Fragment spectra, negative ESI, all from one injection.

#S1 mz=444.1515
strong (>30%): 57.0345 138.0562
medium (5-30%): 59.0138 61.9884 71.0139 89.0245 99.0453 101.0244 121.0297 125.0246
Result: Candidate ion formulas, none certain: C19H26NO11-, score 0.82; C20H30NO6S2-, score 0.11. Under C19H26NO11-: main product ions: 138.0562 C7H8NO2-, 125.0246 C6H5O3-, 121.0297 C7H5O2-, 101.0244 C4H5O3-, 99.0453 C5H7O2-, 89.0245 C3H5O3-, 71.0139 C3H3O2-, 59.0138 C2H3O2-, 57.0345 C3H5O-. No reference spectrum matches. Collision energy 27.5.

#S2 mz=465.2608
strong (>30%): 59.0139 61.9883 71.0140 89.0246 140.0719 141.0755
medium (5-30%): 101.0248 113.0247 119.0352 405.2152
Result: Candidate ion formulas, none certain: C24H37N2O7-, score 0.69. Under C24H37N2O7-: main product ions: 140.0719 C7H10NO2-, 119.0352 C4H7O4-, 113.0247 C5H5O3-, 101.0248 C4H5O3-, 89.0246 C3H5O3-, 71.0140 C3H3O2-, 59.0139 C2H3O2-. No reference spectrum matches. Collision energy 27.5.

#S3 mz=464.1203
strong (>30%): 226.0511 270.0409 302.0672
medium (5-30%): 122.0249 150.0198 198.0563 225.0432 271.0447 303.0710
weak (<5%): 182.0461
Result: Precursor loses C6H10O5 to 302.0672. Candidate ion formulas, none certain: C22H26NO6S2-, score 0.24. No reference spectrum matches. Collision energy 27.5.

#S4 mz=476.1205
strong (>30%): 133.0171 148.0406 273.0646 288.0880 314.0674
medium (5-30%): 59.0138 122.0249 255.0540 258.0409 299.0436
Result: Ion C22H22NO11-, likely [M-H]- of C22H23NO11; structure open. Collision energy 27.5.
Peak formulas, by exact mass: 314.0674 C16H12NO6- (C6H10O5 lost); 299.0436 C15H9NO6-•; 288.0880 C15H14NO5- (C7H8O6 lost); 273.0646 C14H11NO5-•; 258.0409 C13H8NO5-; 255.0540 C14H9NO4-•; 148.0406 C8H6NO2-; 122.0249 C6H4NO2-; 59.0138 C2H3O2-

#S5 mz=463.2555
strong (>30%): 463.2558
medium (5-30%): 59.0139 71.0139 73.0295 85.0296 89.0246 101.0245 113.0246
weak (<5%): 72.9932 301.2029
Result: Ion C22H39O10-, likely [M-H]- of C22H40O10; structure open. Collision energy 27.5.
Peak formulas, by exact mass: 463.2558 precursor; 301.2029 C16H29O5- (C6H10O5 lost); 113.0246 C5H5O3-; 101.0245 C4H5O3-; 89.0246 C3H5O3-; 85.0296 C4H5O2-; 73.0295 C3H5O2-; 72.9932 C2HO3-; 71.0139 C3H3O2-; 59.0139 C2H3O2-

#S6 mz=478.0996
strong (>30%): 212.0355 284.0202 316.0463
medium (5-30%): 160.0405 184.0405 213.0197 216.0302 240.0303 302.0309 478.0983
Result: Precursor loses C6H10O5 to 316.0463. Candidate ion formulas, none certain: C21H20NO12-, score 0.90. Under C21H20NO12-: peaks explained: 316.0463 C15H10NO7-, 302.0309 C14H8NO7-, 216.0302 C11H6NO4-, 184.0405 C11H6NO2-, 160.0405 C9H6NO2-. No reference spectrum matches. Collision energy 27.5.

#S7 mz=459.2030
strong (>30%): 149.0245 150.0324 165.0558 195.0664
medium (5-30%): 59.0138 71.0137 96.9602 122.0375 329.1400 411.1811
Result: Ion formula probably C25H31O8-. Collision energy 27.5.
Peak formulas, by exact mass: 411.1811 C24H27O6- (CH4O2 lost); 329.1400 C19H21O5- (C6H10O3 lost); 195.0664 C10H11O4-; 165.0558 C9H9O3-; 150.0324 C8H6O3-•; 149.0245 C8H5O3-; 122.0375 C7H6O2-•; 71.0137 C3H3O2-; 59.0138 C2H3O2-

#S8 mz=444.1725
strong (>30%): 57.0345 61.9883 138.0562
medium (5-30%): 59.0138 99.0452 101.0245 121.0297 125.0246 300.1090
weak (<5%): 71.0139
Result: Candidate ion formulas, none certain: C16H30NO13-, score 0.87. Under C16H30NO13-: peaks explained: 300.1090 C13H18NO7-, 138.0562 C7H8NO2-, 125.0246 C6H5O3-, 121.0297 C7H5O2-, 101.0245 C4H5O3-, 99.0452 C5H7O2-, 71.0139 C3H3O2-, 59.0138 C2H3O2-, 57.0345 C3H5O-. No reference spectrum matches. Collision energy 27.5.

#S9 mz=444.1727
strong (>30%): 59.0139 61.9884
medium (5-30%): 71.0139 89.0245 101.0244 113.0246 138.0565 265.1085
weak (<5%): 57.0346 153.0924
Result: Candidate ion formulas, none certain: C16H30NO13-, score 0.82. Under C16H30NO13-: peaks explained: 265.1085 C14H17O5-, 153.0924 C9H13O2-, 138.0565 C7H8NO2-, 113.0246 C5H5O3-, 101.0244 C4H5O3-, 89.0245 C3H5O3-, 71.0139 C3H3O2-, 59.0139 C2H3O2-, 57.0346 C3H5O-. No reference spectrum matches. Collision energy 27.5.

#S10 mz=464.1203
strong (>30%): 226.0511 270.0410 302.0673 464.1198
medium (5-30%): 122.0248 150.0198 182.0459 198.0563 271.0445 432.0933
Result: Precursor loses C6H10O5 to 302.0673. Candidate ion formulas, none certain: C22H26NO6S2-, score 0.19. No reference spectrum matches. Collision energy 27.5.

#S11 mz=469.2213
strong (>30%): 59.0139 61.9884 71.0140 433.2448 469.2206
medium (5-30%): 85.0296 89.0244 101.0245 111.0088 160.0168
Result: Precursor loses HCl to 433.2448. Low-mass fragments fit 111.0088 C5H3O3-, 101.0245 C4H5O3-, 89.0244 C3H5O3-, 85.0296 C4H5O2-, 71.0140 C3H3O2-, 59.0139 C2H3O2-. Often a marker: 89.0244 (lactate); isomers are possible. No formula scored well. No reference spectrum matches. Collision energy 27.5.

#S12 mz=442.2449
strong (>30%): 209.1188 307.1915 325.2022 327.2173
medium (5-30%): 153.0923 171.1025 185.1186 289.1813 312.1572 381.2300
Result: Candidate ion formulas, none certain: C22H36NO8-, score 0.83. If right, neutral C22H37NO8, [M-H]-. Under C22H36NO8-: fragments: 381.2300 C21H33O6-, 327.2173 C18H31O5-, 325.2022 C18H29O5-, 307.1915 C18H27O4-, 289.1813 C18H25O3-, 209.1188 C12H17O3-, 185.1186 C10H17O3-, 171.1025 C9H15O3-, 153.0923 C9H13O2-. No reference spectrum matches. Collision energy 27.5.

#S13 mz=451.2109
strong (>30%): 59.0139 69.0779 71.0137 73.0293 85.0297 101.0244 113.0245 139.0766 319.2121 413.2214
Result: Low-mass fragments fit 113.0245 C5H5O3-, 101.0244 C4H5O3-, 85.0297 C4H5O2-, 73.0293 C3H5O2-, 71.0137 C3H3O2-, 59.0139 C2H3O2-. Often a marker: 113.0245 (hexuronic acid or hexose fragment); isomers are possible. No formula scored well. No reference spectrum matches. Collision energy 27.5.

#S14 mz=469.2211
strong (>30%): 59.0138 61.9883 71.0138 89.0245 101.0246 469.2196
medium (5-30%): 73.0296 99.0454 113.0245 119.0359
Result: Low-mass fragments fit 113.0245 C5H5O3-, 101.0246 C4H5O3-, 99.0454 C5H7O2-, 89.0245 C3H5O3-, 73.0296 C3H5O2-, 71.0138 C3H3O2-, 59.0138 C2H3O2-. Often a marker: 113.0245 (hexuronic acid or hexose fragment), 89.0245 (lactate); isomers are possible. No formula scored well. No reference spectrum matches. Collision energy 27.5.

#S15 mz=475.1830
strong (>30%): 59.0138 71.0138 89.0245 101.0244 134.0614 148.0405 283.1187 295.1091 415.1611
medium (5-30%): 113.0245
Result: Ion formula probably C21H31O12-. Collision energy 27.5.
Peak formulas, by exact mass: 415.1611 C19H27O10- (C2H4O2 lost); 283.1187 C14H19O6- (C7H12O6 lost); 113.0245 C5H5O3-; 101.0244 C4H5O3-; 89.0245 C3H5O3-; 71.0138 C3H3O2-; 59.0138 C2H3O2-

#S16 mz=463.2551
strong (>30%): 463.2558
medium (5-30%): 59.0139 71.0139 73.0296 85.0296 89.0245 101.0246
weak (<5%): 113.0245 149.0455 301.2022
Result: Ion C22H39O10-, likely [M-H]- of C22H40O10; structure open. Collision energy 27.5.
Peak formulas, by exact mass: 463.2558 precursor; 301.2022 C16H29O5- (C6H10O5 lost); 149.0455 C5H9O5-; 113.0245 C5H5O3-; 101.0246 C4H5O3-; 89.0245 C3H5O3-; 85.0296 C4H5O2-; 73.0296 C3H5O2-; 71.0139 C3H3O2-; 59.0139 C2H3O2-

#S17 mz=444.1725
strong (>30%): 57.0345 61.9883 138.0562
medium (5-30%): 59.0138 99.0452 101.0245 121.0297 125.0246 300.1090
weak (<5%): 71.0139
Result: Candidate ion formulas, none certain: C16H30NO13-, score 0.87. Under C16H30NO13-: main product ions: 300.1090 C13H18NO7-, 138.0562 C7H8NO2-, 125.0246 C6H5O3-, 121.0297 C7H5O2-, 101.0245 C4H5O3-, 99.0452 C5H7O2-, 71.0139 C3H3O2-, 59.0138 C2H3O2-, 57.0345 C3H5O-. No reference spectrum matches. Collision energy 27.5.

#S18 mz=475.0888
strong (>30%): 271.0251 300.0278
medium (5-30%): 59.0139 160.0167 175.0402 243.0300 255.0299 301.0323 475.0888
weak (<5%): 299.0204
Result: Tentatively CC(=O)OC1C(CO)OC(Oc2c(-c3ccc(O)c(O)c3)oc3cc(O)cc(O)c3c2=O)C1O or a related isomer (C22H20O12, [M-H]-). Likely class: Flavonoids. Collision energy 27.5.
Peak formulas, by exact mass: 475.0888 precursor; 300.0278 C15H8O7-•; 243.0300 C13H7O5-; 175.0402 C10H7O3-; 59.0139 C2H3O2-

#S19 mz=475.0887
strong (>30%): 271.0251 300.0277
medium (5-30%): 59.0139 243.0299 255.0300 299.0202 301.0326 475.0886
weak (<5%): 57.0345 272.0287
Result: Tentatively CC(=O)OC1C(CO)OC(Oc2c(-c3ccc(O)c(O)c3)oc3cc(O)cc(O)c3c2=O)C1O or a related isomer (C22H20O12, [M-H]-). Likely class: Flavonoids. Collision energy 27.5.
Peak formulas, by exact mass: 475.0886 precursor; 300.0277 C15H8O7-•; 243.0299 C13H7O5-; 59.0139 C2H3O2-

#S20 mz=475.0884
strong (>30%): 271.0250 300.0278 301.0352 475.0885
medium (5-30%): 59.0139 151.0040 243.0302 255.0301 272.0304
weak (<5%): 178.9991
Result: Tentatively CC(=O)OC1C(CO)OC(Oc2c(-c3ccc(O)c(O)c3)oc3cc(O)cc(O)c3c2=O)C1O or a related isomer (C22H20O12, [M-H]-). Likely class: Flavonoids. Collision energy 27.5.
Peak formulas, by exact mass: 475.0885 precursor; 301.0352 C15H9O7- (C7H10O5 lost); 300.0278 C15H8O7-•; 243.0302 C13H7O5-; 59.0139 C2H3O2-

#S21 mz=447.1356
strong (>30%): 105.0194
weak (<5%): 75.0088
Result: Low-mass fragments fit 105.0194 C3H5O4-. Candidate ion formulas, none certain: C25H20FN2O5-, score 0.41; C28H19N2O4-, score 0.14. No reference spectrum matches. Collision energy 27.5.

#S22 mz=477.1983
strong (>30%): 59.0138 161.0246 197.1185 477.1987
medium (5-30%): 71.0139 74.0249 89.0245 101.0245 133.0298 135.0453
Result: Ion formula probably C21H33O12-. This spectrum alone may not be enough to confirm it. Collision energy 27.5.
Structure candidates for C19H30O10 [M+CH3COO]-, most likely first: COc1cc(CCCO)ccc1OC(CO)COC1OC(CO)C(O)C(O)C1O 28%; other 72%
Peak formulas, by exact mass: 477.1987 precursor; 197.1185 C11H17O3-; 161.0246 C9H5O3-; 135.0453 C8H7O2-; 133.0298 C8H5O2-; 101.0245 C4H5O3-; 89.0245 C3H5O3-; 71.0139 C3H3O2-; 59.0138 C2H3O2-

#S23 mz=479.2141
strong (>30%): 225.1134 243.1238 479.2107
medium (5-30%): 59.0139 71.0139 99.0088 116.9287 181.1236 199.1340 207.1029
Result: Candidate ion formulas, none certain: C21H35O12-, score 0.70. Under C21H35O12-: assigned ions: 243.1238 C12H19O5-, 225.1134 C12H17O4-, 207.1029 C12H15O3-, 199.1340 C11H19O3-, 181.1236 C11H17O2-, 99.0088 C4H3O3-, 71.0139 C3H3O2-, 59.0139 C2H3O2-. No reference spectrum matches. Collision energy 27.5.

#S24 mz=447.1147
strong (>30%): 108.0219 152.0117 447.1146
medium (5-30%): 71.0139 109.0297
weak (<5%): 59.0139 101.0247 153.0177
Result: Tentatively O=C(O)c1cc(OC2OC(CO)C(O)C(O)C2OC2OCC(O)(CO)C2O)ccc1O or a related isomer (C18H24O13, [M-H]-). Likely class: Organooxygen compounds. Collision energy 27.5.
Structure candidates for C18H24O13 [M-H]-, most likely first: O=C(O)c1cc(OC2OC(CO)C(O)C(O)C2OC2OCC(O)(CO)C2O)ccc1O 64%; other 36%
Peak formulas, by exact mass: 447.1146 precursor; 152.0117 C7H4O4-•; 109.0297 C6H5O2-; 108.0219 C6H4O2-•; 71.0139 C3H3O2-; 59.0139 C2H3O2-

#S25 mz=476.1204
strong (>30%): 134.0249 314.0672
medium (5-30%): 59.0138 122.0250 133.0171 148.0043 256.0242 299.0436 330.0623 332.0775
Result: Ion C22H22NO11-, likely [M-H]- of C22H23NO11; structure open. Collision energy 27.5.
Peak formulas, by exact mass: 332.0775 C16H14NO7- (C6H8O4 lost); 330.0623 C16H12NO7- (C6H10O4 lost); 314.0672 C16H12NO6- (C6H10O5 lost); 299.0436 C15H9NO6-•; 134.0249 C7H4NO2-; 122.0250 C6H4NO2-; 59.0138 C2H3O2-

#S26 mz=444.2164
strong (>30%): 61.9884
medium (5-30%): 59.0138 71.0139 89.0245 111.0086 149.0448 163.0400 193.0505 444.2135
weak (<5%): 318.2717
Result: Candidate ion formulas, none certain: C21H35NO7P-, score 0.54; C20H34N3O6S-, score 0.19. Under C21H35NO7P-: fragment formulas: 193.0505 C10H9O4-, 163.0400 C9H7O3-, 111.0086 C5H3O3-, 89.0245 C3H5O3-, 71.0139 C3H3O2-, 59.0138 C2H3O2-. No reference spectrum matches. Collision energy 27.5.

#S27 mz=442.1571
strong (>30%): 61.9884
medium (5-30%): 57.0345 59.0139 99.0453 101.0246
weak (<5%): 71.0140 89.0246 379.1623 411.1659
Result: Candidate ion formulas, none certain: C16H28NO13-, score 0.74; C17H32NO8S2-, score 0.10. Under C16H28NO13-: fragments: 101.0246 C4H5O3-, 99.0453 C5H7O2-, 89.0246 C3H5O3-, 71.0140 C3H3O2-, 59.0139 C2H3O2-, 57.0345 C3H5O-. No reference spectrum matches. Collision energy 27.5.

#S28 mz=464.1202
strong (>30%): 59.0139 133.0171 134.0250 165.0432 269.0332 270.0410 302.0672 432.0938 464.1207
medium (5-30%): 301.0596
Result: Ion C21H22NO11-, likely [M-H]- of C21H23NO11; structure open. Collision energy 27.5.
Structure candidates for C21H23NO11 [M-H]-, most likely first: COC(=O)c1cc(O)ccc1NC(=O)c1cc(O)ccc1OC1OC(CO)C(O)C(O)C1O 9%; COC(=O)c1cc(O)ccc1NC(=O)c1cccc(O)c1OC1OC(CO)C(O)C(O)C1O (in silico) 5%; COC(=O)c1ccc(O)cc1NC(=O)c1cc(O)ccc1OC1OC(CO)C(O)C(O)C1O 4%; other 82%
Peak formulas, by exact mass: 464.1207 precursor; 432.0938 C20H18NO10- (CH4O lost); 302.0672 C15H12NO6- (C6H10O5 lost); 301.0596 C15H11NO6-•; 270.0410 C14H8NO5- (C7H14O6 lost); 165.0432 C8H7NO3-•; 134.0250 C7H4NO2-; 59.0139 C2H3O2-

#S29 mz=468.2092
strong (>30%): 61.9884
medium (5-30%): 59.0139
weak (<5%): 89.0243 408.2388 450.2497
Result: Low-mass fragments fit 59.0139 C2H3O2-. Candidate ion formulas, none certain: C19H34NO12-, score 0.61. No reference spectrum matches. Collision energy 27.5.

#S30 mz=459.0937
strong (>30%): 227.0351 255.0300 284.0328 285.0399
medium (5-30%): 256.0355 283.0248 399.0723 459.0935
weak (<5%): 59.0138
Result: Ion C22H19O11-, likely [M-H]- of C22H20O11; structure open. Likely class: Flavonoids. Collision energy 27.5.
Structure candidates for C22H20O11 [M-H]-, most likely first: 5'-O-Acetyljuglanin, CC(=O)OCC1OC(Oc2c(-c3ccc(O)cc3)oc3cc(O)cc(O)c3c2=O)C(O)C1O 10%; other 90%
Peak formulas, by exact mass: 459.0935 precursor; 399.0723 C20H15O9- (C2H4O2 lost); 285.0399 C15H9O6- (C7H10O5 lost); 284.0328 C15H8O6-•; 227.0351 C13H7O4-

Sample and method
Organism listed for the study: Aconitum carmichaelii
Acquired on: Q Exactive
Dataset: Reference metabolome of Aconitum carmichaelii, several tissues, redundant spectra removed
